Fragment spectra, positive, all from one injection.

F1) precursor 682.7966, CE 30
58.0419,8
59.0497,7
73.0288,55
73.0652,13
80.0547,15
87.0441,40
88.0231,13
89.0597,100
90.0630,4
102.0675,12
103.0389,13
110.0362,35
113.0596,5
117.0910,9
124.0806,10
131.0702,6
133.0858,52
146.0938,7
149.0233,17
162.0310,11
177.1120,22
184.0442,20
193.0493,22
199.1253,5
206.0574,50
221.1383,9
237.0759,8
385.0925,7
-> Small ions: 131.0702 C6H11O3+, 117.0910 C6H13O2+, 103.0389 C4H7O3+, 89.0597 C4H9O2+, 87.0441 C4H7O2+, 73.0652 C4H9O+, 73.0288 C3H5O2+, 59.0497 C3H7O+. No formula scored well. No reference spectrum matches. Elutes at 12.0 min.

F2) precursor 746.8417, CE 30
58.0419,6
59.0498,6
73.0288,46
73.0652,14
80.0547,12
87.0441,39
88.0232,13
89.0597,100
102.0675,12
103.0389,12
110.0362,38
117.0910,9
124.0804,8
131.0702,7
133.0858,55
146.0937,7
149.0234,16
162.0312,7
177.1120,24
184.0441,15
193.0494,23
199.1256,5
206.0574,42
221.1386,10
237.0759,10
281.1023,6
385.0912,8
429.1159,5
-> Small ions: 131.0702 C6H11O3+, 117.0910 C6H13O2+, 103.0389 C4H7O3+, 89.0597 C4H9O2+, 87.0441 C4H7O2+, 73.0652 C4H9O+, 73.0288 C3H5O2+. No formula scored well. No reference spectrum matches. Elutes at 12.0 min.

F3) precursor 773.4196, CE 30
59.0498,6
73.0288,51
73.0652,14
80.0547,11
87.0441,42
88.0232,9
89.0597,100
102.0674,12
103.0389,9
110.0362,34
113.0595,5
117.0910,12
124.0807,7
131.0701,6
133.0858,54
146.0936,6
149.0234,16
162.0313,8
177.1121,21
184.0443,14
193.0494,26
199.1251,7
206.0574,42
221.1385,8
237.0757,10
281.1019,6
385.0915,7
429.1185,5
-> Small ions: 131.0701 C6H11O3+, 117.0910 C6H13O2+, 113.0595 C6H9O2+, 103.0389 C4H7O3+, 89.0597 C4H9O2+, 87.0441 C4H7O2+, 73.0652 C4H9O+, 73.0288 C3H5O2+. No formula scored well. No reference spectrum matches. Elutes at 12.0 min.

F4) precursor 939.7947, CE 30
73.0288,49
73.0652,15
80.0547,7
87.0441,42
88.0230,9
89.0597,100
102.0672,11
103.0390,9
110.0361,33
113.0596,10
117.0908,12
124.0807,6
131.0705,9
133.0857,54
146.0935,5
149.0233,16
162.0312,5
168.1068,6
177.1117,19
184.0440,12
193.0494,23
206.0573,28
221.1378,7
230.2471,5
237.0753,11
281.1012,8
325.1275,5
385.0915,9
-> Small ions: 131.0705 C6H11O3+, 117.0908 C6H13O2+, 113.0596 C6H9O2+, 103.0390 C4H7O3+, 89.0597 C4H9O2+, 87.0441 C4H7O2+, 73.0652 C4H9O+, 73.0288 C3H5O2+. No formula scored well. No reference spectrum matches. Elutes at 12.0 min.

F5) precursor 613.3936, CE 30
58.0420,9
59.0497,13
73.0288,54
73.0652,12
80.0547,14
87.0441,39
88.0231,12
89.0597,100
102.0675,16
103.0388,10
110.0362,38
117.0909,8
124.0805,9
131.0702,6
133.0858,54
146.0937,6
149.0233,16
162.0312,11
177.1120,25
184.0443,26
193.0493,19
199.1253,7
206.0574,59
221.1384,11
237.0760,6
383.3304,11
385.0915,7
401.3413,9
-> Small ions: 131.0702 C6H11O3+, 117.0909 C6H13O2+, 103.0388 C4H7O3+, 89.0597 C4H9O2+, 87.0441 C4H7O2+, 73.0652 C4H9O+, 73.0288 C3H5O2+, 59.0497 C3H7O+. No formula scored well. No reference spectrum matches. The spectrum may be mixed. Elutes at 12.0 min.

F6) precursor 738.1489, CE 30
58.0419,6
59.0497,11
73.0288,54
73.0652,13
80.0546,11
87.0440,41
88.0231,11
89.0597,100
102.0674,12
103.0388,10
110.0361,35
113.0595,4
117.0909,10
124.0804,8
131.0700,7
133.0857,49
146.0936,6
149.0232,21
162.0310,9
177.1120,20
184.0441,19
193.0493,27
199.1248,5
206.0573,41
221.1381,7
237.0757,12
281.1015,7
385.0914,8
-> Small ions: 131.0700 C6H11O3+, 117.0909 C6H13O2+, 103.0388 C4H7O3+, 89.0597 C4H9O2+, 87.0440 C4H7O2+, 73.0652 C4H9O+, 73.0288 C3H5O2+, 59.0497 C3H7O+. Formula candidates: C24H37NO23P+ 0.16. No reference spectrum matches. Elutes at 12.0 min.

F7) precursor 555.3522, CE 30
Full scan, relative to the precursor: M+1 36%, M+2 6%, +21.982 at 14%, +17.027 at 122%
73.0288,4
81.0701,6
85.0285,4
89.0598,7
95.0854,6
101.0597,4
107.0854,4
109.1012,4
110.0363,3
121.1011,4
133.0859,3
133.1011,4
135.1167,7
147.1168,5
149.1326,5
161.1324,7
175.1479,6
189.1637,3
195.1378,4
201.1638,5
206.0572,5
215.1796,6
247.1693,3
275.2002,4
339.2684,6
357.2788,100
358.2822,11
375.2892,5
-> Tentatively CC(CCC(=O)O)C1CCC2C3CCC4CC(OC5OC(CO)C(O)C(O)C5O)CCC4(C)C3CC(O)C12C or a related isomer (C30H50O9, [M+H]+). Likely class: Steroids and steroid derivatives. Estimated probability 0.50. Elutes at 12.1 min.
Peaks:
- 73.0288 = C3H5O2+
- 81.0701 = C6H9+
- 89.0598 = C4H9O2+
- 95.0854 = C7H11+
- 121.1011 = C9H13+
- 135.1167 = C10H15+
- 147.1168 = C11H15+
- 149.1326 = C11H17+
- 161.1324 = C12H17+
- 175.1479 = C13H19+
- 201.1638 = C15H21+
- 215.1796 = C16H23+
- 357.2788 = C24H37O2+ (loss of C6H14O7)
- 375.2892 = C24H39O3+ (loss of C6H12O6)
Possible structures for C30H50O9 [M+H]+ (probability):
- 15% CC(CCC(=O)O)C1CCC2C3CC(OC4OC(CO)C(O)C(O)C4O)C4CC(O)CCC4(C)C3CCC12C
- 9% CC(CCC(=O)O)C1CCC2C3CCC4CC(OC5OC(CO)C(O)C(O)C5O)CCC4(C)C3CC(O)C12C
- 6% chenodeoxycholic acid-3-O-glucoside, CC(CCC(=O)O)C1CCC2C3C(O)CC4CC(OC5OC(CO)C(O)C(O)C5O)CCC4(C)C3CCC12C
- 70% not listed

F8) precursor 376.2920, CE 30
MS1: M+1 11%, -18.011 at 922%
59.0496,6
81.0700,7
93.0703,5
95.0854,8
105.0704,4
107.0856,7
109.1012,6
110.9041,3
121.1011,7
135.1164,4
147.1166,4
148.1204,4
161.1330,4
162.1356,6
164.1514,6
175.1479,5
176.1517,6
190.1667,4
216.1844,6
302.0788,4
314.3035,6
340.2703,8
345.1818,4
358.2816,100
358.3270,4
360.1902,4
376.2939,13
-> Mass differences fit H2O to 358.2816. Small ions: 121.1011 C9H13+, 109.1012 C8H13+, 107.0856 C8H11+, 95.0854 C7H11+, 81.0700 C6H9+, 59.0496 C3H7O+. No formula scored well. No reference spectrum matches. Elutes at 12.3 min.

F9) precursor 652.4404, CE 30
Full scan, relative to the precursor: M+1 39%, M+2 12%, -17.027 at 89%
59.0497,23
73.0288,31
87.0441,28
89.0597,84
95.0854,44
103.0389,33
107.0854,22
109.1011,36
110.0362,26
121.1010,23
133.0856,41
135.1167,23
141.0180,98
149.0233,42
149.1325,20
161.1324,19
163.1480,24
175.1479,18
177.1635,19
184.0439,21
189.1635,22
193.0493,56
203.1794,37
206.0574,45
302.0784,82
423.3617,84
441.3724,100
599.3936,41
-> Ion formula probably C36H62NO9+. This ion alone may not settle the call. Estimated probability 0.79. Elutes at 12.4 min.
Peaks:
- 59.0497 = C3H7O+
- 73.0288 = C3H5O2+
- 87.0441 = C4H7O2+
- 95.0854 = C7H11+
- 103.0389 = C4H7O3+
- 107.0854 = C8H11+
- 109.1011 = C8H13+
- 110.0362 = C6H6O2+•
- 121.1010 = C9H13+
- 135.1167 = C10H15+
- 141.0180 = C6H5O4+
- 149.0233 = C8H5O3+
- 149.1325 = C11H17+
- 161.1324 = C12H17+
- 163.1480 = C12H19+
- 175.1479 = C13H19+
- 177.1635 = C13H21+
- 189.1635 = C14H21+
- 193.0493 = C10H9O4+
- 203.1794 = C15H23+
- 206.0574 = C11H10O4+•
- 302.0784 = C16H14O6+•
- 423.3617 = C30H47O+
- 441.3724 = C30H49O2+
- 599.3936 = C36H55O7+ (loss of 2 H2O + NH3)

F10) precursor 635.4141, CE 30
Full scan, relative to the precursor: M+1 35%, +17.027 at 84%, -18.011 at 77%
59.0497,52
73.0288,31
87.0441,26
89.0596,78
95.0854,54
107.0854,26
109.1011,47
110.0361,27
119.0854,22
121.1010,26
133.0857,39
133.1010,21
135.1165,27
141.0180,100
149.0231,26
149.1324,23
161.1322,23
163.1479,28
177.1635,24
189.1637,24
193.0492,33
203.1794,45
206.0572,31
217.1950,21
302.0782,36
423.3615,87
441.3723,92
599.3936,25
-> Ion formula probably C36H59O9+. Estimated probability 0.80. Elutes at 12.4 min.
Peaks:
- 59.0497 = C3H7O+
- 73.0288 = C3H5O2+
- 87.0441 = C4H7O2+
- 95.0854 = C7H11+
- 107.0854 = C8H11+
- 109.1011 = C8H13+
- 110.0361 = C6H6O2+•
- 119.0854 = C9H11+
- 121.1010 = C9H13+
- 135.1165 = C10H15+
- 141.0180 = C6H5O4+
- 149.0231 = C8H5O3+
- 149.1324 = C11H17+
- 161.1322 = C12H17+
- 163.1479 = C12H19+
- 177.1635 = C13H21+
- 189.1637 = C14H21+
- 193.0492 = C10H9O4+
- 203.1794 = C15H23+
- 206.0572 = C11H10O4+•
- 217.1950 = C16H25+
- 302.0782 = C16H14O6+•
- 423.3615 = C30H47O+
- 441.3723 = C30H49O2+ (loss of C6H10O7)
- 599.3936 = C36H55O7+ (loss of 2 H2O)

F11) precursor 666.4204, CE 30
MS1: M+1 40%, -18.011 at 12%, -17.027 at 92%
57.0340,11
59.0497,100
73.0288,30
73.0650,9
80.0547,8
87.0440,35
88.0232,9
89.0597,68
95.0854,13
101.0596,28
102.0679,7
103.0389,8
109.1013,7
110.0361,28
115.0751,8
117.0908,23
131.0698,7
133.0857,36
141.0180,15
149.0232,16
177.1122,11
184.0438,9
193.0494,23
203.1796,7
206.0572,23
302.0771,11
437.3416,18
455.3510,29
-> Formula candidates: C36H60NO10+ 0.82. If right, neutral C36H56O10, [M+NH4]+. Under C36H60NO10+: assigned ions: 455.3510 C30H47O3+, 437.3416 C30H45O2+, 203.1796 C15H23+, 193.0494 C10H9O4+, 149.0232 C8H5O3+, 141.0180 C6H5O4+, 131.0698 C6H11O3+, 117.0908 C6H13O2+, 115.0751 C6H11O2+, 109.1013 C8H13+, 103.0389 C4H7O3+, 101.0596 C5H9O2+, 95.0854 C7H11+, 87.0440 C4H7O2+, 73.0650 C4H9O+, 73.0288 C3H5O2+, 59.0497 C3H7O+, 57.0340 C3H5O+. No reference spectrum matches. Elutes at 13.0 min.

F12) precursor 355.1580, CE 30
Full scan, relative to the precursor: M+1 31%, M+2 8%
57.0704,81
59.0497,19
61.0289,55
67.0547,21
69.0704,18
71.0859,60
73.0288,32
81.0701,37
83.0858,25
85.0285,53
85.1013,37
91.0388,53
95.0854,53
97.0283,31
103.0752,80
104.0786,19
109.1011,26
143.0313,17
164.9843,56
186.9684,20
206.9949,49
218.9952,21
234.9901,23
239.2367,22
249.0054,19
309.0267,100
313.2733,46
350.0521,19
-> Small ions: 109.1011 C8H13+, 103.0752 C5H11O2+, 97.0283 C5H5O2+, 95.0854 C7H11+, 91.0388 C3H7O3+, 85.1013 C6H13+, 85.0285 C4H5O2+, 83.0858 C6H11+, 81.0701 C6H9+, 73.0288 C3H5O2+, 71.0859 C5H11+, 69.0704 C5H9+, 67.0547 C5H7+, 61.0289 C2H5O2+, 59.0497 C3H7O+, 57.0704 C4H9+. No formula scored well. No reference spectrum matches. Elutes at 13.3 min.

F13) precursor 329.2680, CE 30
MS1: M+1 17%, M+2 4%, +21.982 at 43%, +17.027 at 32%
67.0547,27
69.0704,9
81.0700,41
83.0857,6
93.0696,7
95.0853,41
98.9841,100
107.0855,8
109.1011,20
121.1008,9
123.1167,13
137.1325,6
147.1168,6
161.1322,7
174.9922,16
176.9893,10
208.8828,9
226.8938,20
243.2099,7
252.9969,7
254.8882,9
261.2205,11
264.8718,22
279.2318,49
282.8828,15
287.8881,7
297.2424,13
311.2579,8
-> Ion formula C19H37O4+; adduct and structure open. Estimated probability 0.93. Elutes at 13.4 min.
Peaks:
- 67.0547 = C5H7+
- 69.0704 = C5H9+
- 81.0700 = C6H9+
- 83.0857 = C6H11+
- 93.0696 = C7H9+
- 95.0853 = C7H11+
- 107.0855 = C8H11+
- 109.1011 = C8H13+
- 121.1008 = C9H13+
- 123.1167 = C9H15+
- 137.1325 = C10H17+ (loss of C9H20O4)
- 147.1168 = C11H15+ (loss of C8H22O4)
- 161.1322 = C12H17+ (loss of C7H20O4)
- 243.2099 = C18H27+ (loss of CH10O4)
- 261.2205 = C18H29O+ (loss of CH8O3)
- 279.2318 = C18H31O2+ (loss of CH6O2)
- 297.2424 = C18H33O3+ (loss of CH4O)
- 311.2579 = C19H35O3+ (loss of H2O)

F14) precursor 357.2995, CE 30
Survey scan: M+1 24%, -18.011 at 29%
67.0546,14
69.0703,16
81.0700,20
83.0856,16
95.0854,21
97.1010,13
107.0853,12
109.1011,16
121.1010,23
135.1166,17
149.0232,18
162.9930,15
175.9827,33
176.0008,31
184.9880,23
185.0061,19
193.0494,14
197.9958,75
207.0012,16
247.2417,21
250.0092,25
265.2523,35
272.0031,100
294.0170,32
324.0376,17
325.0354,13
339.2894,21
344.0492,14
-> Ion formula C21H41O4+; adduct and structure open. Much of the strong signal is not assigned to this ion. Elutes at 13.4 min.

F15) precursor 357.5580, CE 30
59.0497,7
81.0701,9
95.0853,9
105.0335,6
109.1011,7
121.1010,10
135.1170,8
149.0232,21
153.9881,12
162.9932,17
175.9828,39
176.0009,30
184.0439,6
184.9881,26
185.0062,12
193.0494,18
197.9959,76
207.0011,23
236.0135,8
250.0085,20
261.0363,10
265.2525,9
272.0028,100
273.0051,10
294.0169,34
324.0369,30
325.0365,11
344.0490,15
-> Small ions: 135.1170 C10H15+, 121.1010 C9H13+, 109.1011 C8H13+, 95.0853 C7H11+, 81.0701 C6H9+, 59.0497 C3H7O+. No formula scored well. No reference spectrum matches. The spectrum may be mixed. Elutes at 13.5 min.

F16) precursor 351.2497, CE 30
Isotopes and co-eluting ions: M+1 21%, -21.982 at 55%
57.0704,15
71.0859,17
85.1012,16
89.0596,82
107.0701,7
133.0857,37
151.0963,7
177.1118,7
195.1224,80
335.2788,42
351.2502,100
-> Ion C19H36NaO4+, likely [M+Na]+ of C19H36O4; structure open. Estimated probability 0.76. Elutes at 13.6 min.
Peaks:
- 57.0704 = C4H9+
- 71.0859 = C5H11+
- 85.1012 = C6H13+
- 107.0701 = C4H11O3+
- 151.0963 = C6H15O4+
- 351.2502 = precursor

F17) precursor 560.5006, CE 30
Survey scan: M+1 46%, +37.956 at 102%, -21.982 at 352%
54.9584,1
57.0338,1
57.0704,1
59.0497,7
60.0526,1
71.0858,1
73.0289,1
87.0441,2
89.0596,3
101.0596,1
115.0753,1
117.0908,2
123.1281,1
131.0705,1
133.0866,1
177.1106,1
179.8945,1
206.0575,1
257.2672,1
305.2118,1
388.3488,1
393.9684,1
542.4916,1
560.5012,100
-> Ion formula probably C34H67NNaO3+. This ion alone may not settle the call. Estimated probability 0.83. Elutes at 14.1 min.
Peaks:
- 57.0338 = C3H5O+
- 57.0704 = C4H9+
- 59.0497 = C3H7O+
- 71.0858 = C5H11+
- 73.0289 = C3H5O2+
- 87.0441 = C4H7O2+
- 101.0596 = C5H9O2+
- 115.0753 = C6H11O2+
- 117.0908 = C6H13O2+
- 131.0705 = C6H11O3+
- 542.4916 = C34H65NNaO2+ (loss of H2O)
- 560.5012 = precursor

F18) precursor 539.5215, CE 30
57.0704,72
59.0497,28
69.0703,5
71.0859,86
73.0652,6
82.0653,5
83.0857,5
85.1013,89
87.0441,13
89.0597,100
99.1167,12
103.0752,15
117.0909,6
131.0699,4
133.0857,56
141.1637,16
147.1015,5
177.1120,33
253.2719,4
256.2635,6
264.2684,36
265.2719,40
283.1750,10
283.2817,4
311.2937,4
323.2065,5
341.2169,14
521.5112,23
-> Ion formula probably C34H68NO3+. What was isolated is the M+1 isotope of that ion. Estimated probability 0.83. The spectrum may be mixed. Elutes at 14.2 min.

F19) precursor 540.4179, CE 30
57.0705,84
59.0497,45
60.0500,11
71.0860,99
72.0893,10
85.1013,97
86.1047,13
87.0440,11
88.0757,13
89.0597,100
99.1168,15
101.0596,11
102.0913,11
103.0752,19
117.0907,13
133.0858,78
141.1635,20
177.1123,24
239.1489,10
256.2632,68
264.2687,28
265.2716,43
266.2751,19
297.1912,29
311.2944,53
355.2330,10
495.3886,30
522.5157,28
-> Ion C28H59O9+, likely [M+H]+ of C28H58O9; structure open. What was isolated is the M+1 isotope of that ion. Estimated probability 0.72. The spectrum may be mixed. Elutes at 14.2 min.

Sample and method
Acquired on: Thermo Scientific Q Exactive Plus
